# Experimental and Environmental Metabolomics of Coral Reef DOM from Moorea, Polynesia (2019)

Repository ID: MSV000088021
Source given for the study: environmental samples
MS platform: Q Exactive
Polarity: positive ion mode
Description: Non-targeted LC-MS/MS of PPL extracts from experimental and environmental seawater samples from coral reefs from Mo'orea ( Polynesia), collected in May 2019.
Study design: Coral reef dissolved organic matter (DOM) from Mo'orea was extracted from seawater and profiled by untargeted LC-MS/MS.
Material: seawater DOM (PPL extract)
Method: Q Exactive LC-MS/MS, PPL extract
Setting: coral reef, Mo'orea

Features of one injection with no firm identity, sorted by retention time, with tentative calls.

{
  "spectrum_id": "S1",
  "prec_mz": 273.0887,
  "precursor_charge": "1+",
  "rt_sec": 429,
  "peakList": [[95.0492,8,"C6H7O+ (loss of C6H11O4P)"],[99.0805,18,"C6H11O+ (loss of C6H7O4P)"],[117.0699,11,"C9H9+ (loss of C3H9O5P)"],[121.1012,9,"C9H13+ (loss of C3H5O5P)"],[135.1169,17,"C10H15+ (loss of C2H3O5P)"],[175.0156,97,"C6H8O4P+ (loss of C6H10O)"],[187.0156,57,"C7H8O4P+ (loss of C5H10O)"],[212.2010,19],[215.0469,100,"C9H12O4P+ (loss of C3H6O)"],[255.1775,11]]
}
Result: Best ion formula, uncertain: C12H18O5P+. Confidence 0.78.

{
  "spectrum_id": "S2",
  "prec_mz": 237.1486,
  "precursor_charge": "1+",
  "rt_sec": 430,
  "peakList": [[93.0700,39,"C7H9+ (loss of C7H12O3)"],[95.0492,48,"C6H7O+ (loss of C8H14O2)"],[107.0856,37,"C8H11+ (loss of C6H10O3)"],[121.1012,38,"C9H13+ (loss of C5H8O3)"],[159.1170,53,"C12H15+ (loss of C2H6O3)"],[165.1275,48,"C11H17O+ (loss of C3H4O2)"],[177.0912,41,"C11H13O2+ (loss of C3H8O)"],[219.1384,72,"C14H19O2+ (loss of H2O)"],[219.1741,49],[237.1482,100,"C14H21O3+ (precursor)"]]
}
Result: C14H21O3+; most likely C14H20O3 as [M+H]+. No structure assigned. Confidence 0.83.

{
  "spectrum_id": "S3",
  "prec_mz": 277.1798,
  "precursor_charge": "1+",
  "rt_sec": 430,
  "peakList": [[107.0856,44,"C8H11+ (loss of C9H14O3)"],[109.0285,48,"C6H5O2+ (loss of C11H20O)"],[149.0962,99,"C10H13O+ (loss of C7H12O2)"],[157.0497,100],[159.1169,75,"C12H15+ (loss of C5H10O3)"],[199.1482,48,"C15H19+ (loss of C2H6O3)"],[231.1379,53,"C15H19O2+ (loss of C2H6O)"],[259.1340,73],[259.1701,53,"C17H23O2+ (loss of H2O)"],[277.1800,66,"C17H25O3+ (precursor)"]]
}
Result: Composition C17H25O3+; not identified further. Confidence 1.00.

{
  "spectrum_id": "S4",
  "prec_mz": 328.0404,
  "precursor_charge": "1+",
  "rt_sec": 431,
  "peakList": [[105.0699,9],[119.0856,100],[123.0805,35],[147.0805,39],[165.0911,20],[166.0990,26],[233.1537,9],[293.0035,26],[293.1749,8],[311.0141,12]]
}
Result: Candidate ion formulas, none certain: C14H15ClNO4S+ (83% of fragment height). Mass differences fit NH3 to 311.0141, H2O + NH3 to 293.0035. By mass alone: 123.0805 C8H11O+, 119.0856 C9H11+, 105.0699 C8H9+.

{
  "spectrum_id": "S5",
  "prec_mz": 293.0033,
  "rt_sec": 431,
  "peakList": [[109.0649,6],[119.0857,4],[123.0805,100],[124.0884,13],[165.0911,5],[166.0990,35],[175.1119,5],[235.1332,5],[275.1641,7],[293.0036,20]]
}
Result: Unknown.

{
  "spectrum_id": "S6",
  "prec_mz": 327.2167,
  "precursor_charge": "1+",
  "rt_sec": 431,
  "peakList": [[105.0699,8,"C8H9+"],[109.0649,6,"C7H9O+"],[119.0856,100,"C9H11+"],[123.0804,34,"C8H11O+"],[147.0805,37,"C10H11O+ (loss of C8H20O4)"],[165.0911,18,"C10H13O2+ (loss of C8H18O3)"],[166.0989,26,"C10H14O2+•"],[233.1537,7,"C15H21O2+ (loss of C3H10O3)"],[293.0034,25],[311.0140,12]]
}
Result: C18H31O5+; most likely C18H30O5 as [M+H]+. No structure assigned. Confidence 0.73.
Chance of each structure for C18H30O5 [M+H]+: CC1CCC2C(C)C(CCCO)OC3OC4(C)CCC1C32OO4: 0.10; [1-(furan-3-yl)-5,6-dihydroxyhexyl] octanoate, CCCCCCCC(=O)OC(CCCC(O)CO)c1ccoc1: 0.06; other: 0.84

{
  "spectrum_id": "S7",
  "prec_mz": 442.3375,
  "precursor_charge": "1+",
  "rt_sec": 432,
  "peakList": [[89.0598,9,"C4H9O2+"],[99.0441,15,"C5H7O2+"],[115.0755,14,"C6H11O2+"],[117.0911,100,"C6H13O2+"],[121.0754,6],[133.0860,6,"C6H13O3+"],[175.1331,41,"C9H19O3+"],[233.1749,15,"C12H25O4+"],[251.1856,6,"C12H27O5+ (loss of C9H21NO3)"],[425.3112,10,"C21H45O8+ (loss of NH3)"]]
}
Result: Likely PPG (7), CC(O)COC(C)COC(C)COC(C)COC(C)COC(C)COC(C)CO or a close isomer (C21H44O8, [M+NH4]+). Confidence 0.79.
Chance of each structure for C21H44O8 [M+NH4]+: PPG (7), CC(O)COC(C)COC(C)COC(C)COC(C)COC(C)COC(C)CO: 0.43; OCCCOCCCOCCCOCCCOCCCOCCCOCCCO: 0.10; CC(O)COCC(C)OCC(C)OCC(C)OCC(C)OCC(C)OCC(C)O: 0.07; other: 0.40

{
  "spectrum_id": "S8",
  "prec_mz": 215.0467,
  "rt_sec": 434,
  "peakList": [[81.0701,14,"C6H9+ (loss of C3H3O4P)"],[95.0856,21,"C7H11+ (loss of C2HO4P)"],[115.0543,16,"C9H7+ (loss of H5O4P)"],[117.0699,21,"C9H9+ (loss of H3PO4)"],[119.0856,31,"C9H11+ (loss of HO4P)"],[161.0963,49],[161.1327,14],[175.0156,100,"C6H8O4P+ (loss of C3H4)"],[187.0156,99,"C7H8O4P+ (loss of C2H4)"],[215.0470,60,"C9H12O4P+ (precursor)"]]
}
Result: C9H12O4P+; most likely C9H11O4P as [M+H]+. No structure assigned. Confidence 0.86.

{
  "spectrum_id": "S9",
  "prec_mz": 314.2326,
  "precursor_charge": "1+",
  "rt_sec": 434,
  "peakList": [[95.0856,42,"C7H11+"],[99.0442,44,"C5H7O2+"],[139.0755,36,"C8H11O2+ (loss of C9H21NO2)"],[233.1538,46,"C15H21O2+ (loss of C2H11NO2)"],[239.1280,44],[251.1655,40],[261.1489,56],[269.1776,37],[279.1596,100],[297.1699,70]]
}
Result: Best ion formula, uncertain: C17H32NO4+. A better scan would help confirm this. Confidence 0.80.

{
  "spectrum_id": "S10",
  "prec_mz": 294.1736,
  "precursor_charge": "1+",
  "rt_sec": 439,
  "peakList": [[77.0058,4,"C2H5OS+"],[85.0108,2],[88.0394,3],[100.0757,4],[121.0318,55,"C4H9O2S+ (loss of C9H19NO2)"],[130.1591,6,"C8H20N+ (loss of C5H8O4S)"],[144.1019,7,"C7H14NO2+ (loss of C6H14O2S)"],[156.1384,29,"C9H18NO+ (loss of C4H10O3S)"],[174.1489,4,"C9H20NO2+ (loss of C4H8O2S)"],[200.1645,100,"C11H22NO2+ (loss of C2H6O2S)"]]
}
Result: C13H28NO4S+; most likely C13H27NO4S as [M+H]+. No structure assigned. Confidence 0.85.

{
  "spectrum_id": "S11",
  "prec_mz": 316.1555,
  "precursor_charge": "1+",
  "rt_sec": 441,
  "peakList": [[85.0649,13,"C5H9O+"],[217.1589,11],[222.1467,30,"C11H21NNaO2+ (loss of C2H6O2S)"],[235.1696,16],[249.1487,13],[253.1812,20],[267.1591,11],[271.1219,12],[272.1294,12,"C11H23NNaO3S+ (loss of C2H4O)"],[316.1555,100,"C13H27NNaO4S+ (precursor)"]]
}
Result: Best ion formula, uncertain: C13H27NNaO4S+. Confidence 0.75.

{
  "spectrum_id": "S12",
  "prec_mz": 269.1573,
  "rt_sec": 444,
  "peakList": [[107.0856,19,"C8H11+ (loss of C7H14O2S)"],[133.1012,52,"C10H13+ (loss of C5H12O2S)"],[147.1169,35,"C11H15+ (loss of C4H10O2S)"],[173.1326,20,"C13H17+ (loss of C2H8O2S)"],[175.1482,22,"C13H19+ (loss of C2H6O2S)"],[189.1639,26,"C14H21+ (loss of CH4O2S)"],[201.1639,25,"C15H21+ (loss of H4O2S)"],[233.1540,23,"C15H21O2+ (loss of H4S)"],[251.1642,20],[269.1565,100,"C15H25O2S+ (precursor)"]]
}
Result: C15H25O2S+; most likely C15H24O2S as [M+H]+. No structure assigned. Confidence 0.70.

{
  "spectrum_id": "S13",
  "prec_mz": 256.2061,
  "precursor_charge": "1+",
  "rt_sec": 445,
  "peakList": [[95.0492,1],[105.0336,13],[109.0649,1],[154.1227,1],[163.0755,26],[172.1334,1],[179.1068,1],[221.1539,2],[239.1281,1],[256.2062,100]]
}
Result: Best ion formula, uncertain: C18H26N+. May be an in-source fragment.

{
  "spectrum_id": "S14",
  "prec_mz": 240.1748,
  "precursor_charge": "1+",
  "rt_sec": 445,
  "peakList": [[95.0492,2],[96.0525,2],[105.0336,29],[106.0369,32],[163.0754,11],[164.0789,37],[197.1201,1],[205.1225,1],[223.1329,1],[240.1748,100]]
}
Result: Best ion formula, uncertain: C17H22N+. Another ion of the same compound would help confirm this. Some main peaks are unassigned, so the spectrum may be mixed.

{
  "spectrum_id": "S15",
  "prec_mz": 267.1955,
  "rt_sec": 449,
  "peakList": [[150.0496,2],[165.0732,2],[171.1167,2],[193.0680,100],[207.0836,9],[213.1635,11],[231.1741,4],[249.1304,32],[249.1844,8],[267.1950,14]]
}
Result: C16H27O3+; most likely C16H26O3 as [M+H]+. No structure assigned. Some main peaks are unassigned, so the spectrum may be mixed.

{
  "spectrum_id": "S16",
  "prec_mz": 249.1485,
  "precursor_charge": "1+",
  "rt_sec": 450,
  "peakList": [[137.0598,10,"C8H9O2+ (loss of C7H12O)"],[145.1013,12,"C11H13+ (loss of C4H8O3)"],[185.1326,12,"C14H17+ (loss of CH2O2 + H2O)"],[189.1275,18,"C13H17O+ (loss of C2H4O2)"],[193.0683,100],[203.1433,15,"C14H19O+ (loss of CH2O2)"],[207.0842,10],[213.1276,14,"C15H17O+ (loss of 2 H2O)"],[231.1383,30,"C15H19O2+ (loss of H2O)"],[249.1489,28,"C15H21O3+ (precursor)"]]
}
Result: C15H21O3+; most likely C15H20O3 as [M+H]+. No structure assigned. Confidence 0.78.

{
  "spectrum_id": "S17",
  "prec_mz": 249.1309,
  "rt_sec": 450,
  "peakList": [[145.1012,13,"C11H13+ (loss of C4H8OS)"],[171.1169,12,"C13H15+ (loss of C2H6OS)"],[173.0961,11,"C12H13O+ (loss of C3H8S)"],[185.1325,16,"C14H17+ (loss of CH4OS)"],[189.1275,22,"C13H17O+ (loss of C2H4S)"],[193.0683,100,"C11H13OS+ (loss of C4H8)"],[203.1431,20,"C14H19O+ (loss of CH2S)"],[213.1275,19,"C15H17O+ (loss of H4S)"],[231.1381,37],[249.1302,28,"C15H21OS+ (precursor)"]]
}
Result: Best ion formula, uncertain: C15H21OS+. Another ion of the same compound would help confirm this. Confidence 0.89.

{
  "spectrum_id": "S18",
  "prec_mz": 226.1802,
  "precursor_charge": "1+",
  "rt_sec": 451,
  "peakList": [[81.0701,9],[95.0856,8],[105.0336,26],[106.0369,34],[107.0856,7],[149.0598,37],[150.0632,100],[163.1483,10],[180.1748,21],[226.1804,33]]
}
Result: Composition C13H24NO2+; not identified further. A better scan would help confirm this. Some main peaks are unassigned, so the spectrum may be mixed.

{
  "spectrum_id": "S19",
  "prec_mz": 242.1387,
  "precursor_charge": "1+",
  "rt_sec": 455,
  "peakList": [[103.0753,2],[105.0335,19,"C7H5O+ (loss of C5H15NO3)"],[149.0597,100,"C9H9O2+ (loss of C3H11NO2)"],[225.1122,1]]
}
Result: Tentatively 2-(2-methoxyethoxy)ethyl benzoate, COCCOCCOC(=O)c1ccccc1 (C12H16O4, [M+NH4]+). Confidence 0.69.
Chance of each structure for C12H16O4 [M+NH4]+: 2-(2-methoxyethoxy)ethyl benzoate, COCCOCCOC(=O)c1ccccc1: 0.69; other: 0.31

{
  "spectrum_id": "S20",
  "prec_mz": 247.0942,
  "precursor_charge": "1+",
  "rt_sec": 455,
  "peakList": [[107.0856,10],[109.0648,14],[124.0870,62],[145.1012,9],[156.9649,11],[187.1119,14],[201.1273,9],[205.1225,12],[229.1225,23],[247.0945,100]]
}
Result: C12H16NaO4+; most likely C12H16O4 as [M+Na]+. No structure assigned.

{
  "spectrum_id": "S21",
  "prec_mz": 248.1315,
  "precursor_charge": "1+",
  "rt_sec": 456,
  "peakList": [[84.0810,1],[112.0758,100,"C6H10NO+ (loss of C5H12O2S)"],[172.0792,61,"C8H14NOS+ (loss of C3H8O2)"]]
}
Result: Best ion formula, uncertain: C11H22NO3S+. Confidence 0.64.

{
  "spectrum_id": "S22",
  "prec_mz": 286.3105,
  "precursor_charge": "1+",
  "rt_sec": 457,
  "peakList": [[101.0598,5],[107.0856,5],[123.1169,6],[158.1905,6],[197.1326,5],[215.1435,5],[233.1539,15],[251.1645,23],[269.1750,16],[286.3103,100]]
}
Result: Composition C18H40NO+; not identified further. A better scan would help confirm this.

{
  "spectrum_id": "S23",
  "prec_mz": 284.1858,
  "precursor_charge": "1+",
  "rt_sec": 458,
  "peakList": [[99.0441,10,"C5H7O2+ (loss of C10H19NO2)"],[105.0336,28,"C7H5O+ (loss of C8H21NO3)"],[163.0755,100],[183.1019,15,"C10H15O3+ (loss of C5H11NO)"],[203.1434,11,"C14H19O+ (loss of CH7NO3)"],[221.1539,12,"C14H21O2+ (loss of CH5NO2)"],[231.1383,17,"C15H19O2+ (loss of 2 H2O + NH3)"],[249.1490,33,"C15H21O3+ (loss of H2O + NH3)"],[266.1896,15],[267.1592,28,"C15H23O4+ (loss of NH3)"]]
}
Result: C15H26NO4+; most likely C15H22O4 as [M+NH4]+. No structure assigned. Confidence 0.96.

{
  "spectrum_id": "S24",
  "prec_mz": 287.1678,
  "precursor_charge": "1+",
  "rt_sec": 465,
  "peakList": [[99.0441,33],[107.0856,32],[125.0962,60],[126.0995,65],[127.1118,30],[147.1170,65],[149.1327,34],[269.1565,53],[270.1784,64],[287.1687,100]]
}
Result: Mass differences fit H2O to 269.1565. By mass alone: 149.1327 C11H17+, 127.1118 C8H15O+, 125.0962 C8H13O+, 107.0856 C8H11+, 99.0441 C5H7O2+.

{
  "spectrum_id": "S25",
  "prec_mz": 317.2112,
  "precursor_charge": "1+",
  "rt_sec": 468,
  "peakList": [[123.0805,34,"C8H11O+ (loss of C12H18O2)"],[137.0962,38,"C9H13O+ (loss of C11H16O2)"],[149.0963,26,"C10H13O+ (loss of C10H16O2)"],[159.1170,25,"C12H15+ (loss of C8H14O3)"],[239.1798,62,"C18H23+ (loss of C2H6O3)"],[257.1902,62,"C18H25O+ (loss of C2H4O2)"],[263.1797,30,"C20H23+ (loss of 3 H2O)"],[281.1908,100,"C20H25O+ (loss of 2 H2O)"],[299.2010,33,"C20H27O2+ (loss of H2O)"],[317.2113,61,"C20H29O3+ (precursor)"]]
}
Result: C20H29O3+; most likely C20H28O3 as [M+H]+. No structure assigned. Confidence 0.78.

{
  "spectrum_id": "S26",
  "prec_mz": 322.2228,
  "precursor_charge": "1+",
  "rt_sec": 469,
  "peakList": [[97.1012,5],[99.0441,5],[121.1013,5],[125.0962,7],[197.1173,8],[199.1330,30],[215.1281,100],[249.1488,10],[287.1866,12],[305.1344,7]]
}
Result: Composition C15H32NO6+; not identified further. Some main peaks are unassigned, so the spectrum may be mixed.

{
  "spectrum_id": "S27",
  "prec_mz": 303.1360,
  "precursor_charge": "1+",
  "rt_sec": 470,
  "peakList": [[93.0700,42,"C7H9+"],[101.0598,81,"C5H9O2+"],[121.1012,92,"C9H13+ (loss of C7H11KO3)"],[123.0805,36,"C8H11O+ (loss of C8H13KO2)"],[171.1170,44,"C13H15+ (loss of C3H9KO3)"],[183.1019,64,"C10H15O3+ (loss of C6H9K)"],[189.1275,44,"C13H17O+ (loss of C3H7KO2)"],[191.1068,56,"C12H15O2+ (loss of C4H9KO)"],[231.1382,52,"C15H19O2+ (loss of CH5KO)"],[249.1487,100,"C15H21O3+ (loss of CH3K)"]]
}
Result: Best ion formula, uncertain: C16H24KO3+. Another ion of the same compound would help confirm this. Confidence 0.62.

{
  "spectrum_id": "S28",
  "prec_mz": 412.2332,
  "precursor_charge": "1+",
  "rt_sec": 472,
  "peakList": [[85.0650,75,"C5H9O+"],[107.0856,20,"C8H11+"],[109.0650,17,"C7H9O+"],[121.1013,14,"C9H13+"],[125.0963,10,"C8H13O+"],[149.0599,24,"C9H9O2+"],[149.0963,22,"C10H13O+"],[167.1069,100,"C10H15O2+"],[185.1174,20,"C10H17O3+"],[240.1573,12]]
}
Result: C21H34NO7+; most likely C21H30O7 as [M+NH4]+. No structure assigned. Confidence 0.86.

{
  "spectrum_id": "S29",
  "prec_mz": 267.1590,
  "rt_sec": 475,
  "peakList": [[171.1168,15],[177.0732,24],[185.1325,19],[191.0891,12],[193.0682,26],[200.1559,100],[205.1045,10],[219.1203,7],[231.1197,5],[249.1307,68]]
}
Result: Composition C15H23O4+; not identified further. Another ion of the same compound would help confirm this.

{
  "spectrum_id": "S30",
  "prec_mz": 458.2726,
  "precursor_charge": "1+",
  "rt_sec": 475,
  "peakList": [[119.0492,7,"C8H7O+"],[177.0734,10,"C11H13S+"],[185.1325,6,"C14H17+"],[192.1384,23,"C12H18NO+"],[193.0683,15,"C11H13OS+"],[200.1560,58,"C15H20+•"],[205.1047,7,"C13H17S+"],[219.1204,7,"C14H19S+"],[249.1310,100,"C15H21OS+"],[267.1415,15,"C15H23O2S+ (loss of C12H17NO)"]]
}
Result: Best ion formula, uncertain: C27H40NO3S+. Confidence 0.73.
